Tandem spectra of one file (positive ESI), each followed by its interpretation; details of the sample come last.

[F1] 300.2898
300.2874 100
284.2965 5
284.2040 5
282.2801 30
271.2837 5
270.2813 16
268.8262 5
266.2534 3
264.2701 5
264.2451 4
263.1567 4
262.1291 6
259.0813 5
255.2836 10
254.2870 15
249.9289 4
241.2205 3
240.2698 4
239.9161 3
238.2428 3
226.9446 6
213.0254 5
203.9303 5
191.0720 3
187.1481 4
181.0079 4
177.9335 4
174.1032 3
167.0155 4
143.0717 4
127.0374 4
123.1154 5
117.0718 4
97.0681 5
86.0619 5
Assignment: Neutral losses: H2O to 282.2801, C2H4O2 to 240.2698. No formula scored well. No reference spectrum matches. Observed at 7.4 min.

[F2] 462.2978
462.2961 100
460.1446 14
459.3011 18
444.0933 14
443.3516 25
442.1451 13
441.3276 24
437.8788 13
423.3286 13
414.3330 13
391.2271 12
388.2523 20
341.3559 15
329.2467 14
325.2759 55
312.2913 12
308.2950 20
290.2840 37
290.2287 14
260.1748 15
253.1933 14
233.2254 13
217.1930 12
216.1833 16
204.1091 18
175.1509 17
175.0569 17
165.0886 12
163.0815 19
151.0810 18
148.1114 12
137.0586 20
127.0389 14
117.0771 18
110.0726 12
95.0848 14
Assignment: Tentatively the lipid FA 20:4 amide of dopamine (C28H41NO3, [M+Na]+). Observed at 7.4 min.

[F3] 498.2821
498.2817 29 C22H45NO9P+ precursor
480.2695 15
393.2393 20 C19H38O6P+
326.2680 10 C19H36NO3+
314.2761 20
313.2730 100 C19H37O3+
260.0523 4
239.2363 4 C16H31O+
173.0218 5 C3H10O6P+
155.0099 9 C3H8O5P+
106.0492 19 C3H8NO3+
98.9834 3
88.0392 13 C3H6NO2+
Assignment: Likely the lipid LPS 16:0 (C22H44NO9P, [M+H]+). Confidence 0.74. Observed at 7.4 min.

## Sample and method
Organism: Mus musculus
Mass spectrometer: maXis
Preparation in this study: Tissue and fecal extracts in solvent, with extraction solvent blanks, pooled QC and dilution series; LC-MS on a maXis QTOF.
Project: CalTech murine model autism study
Accession: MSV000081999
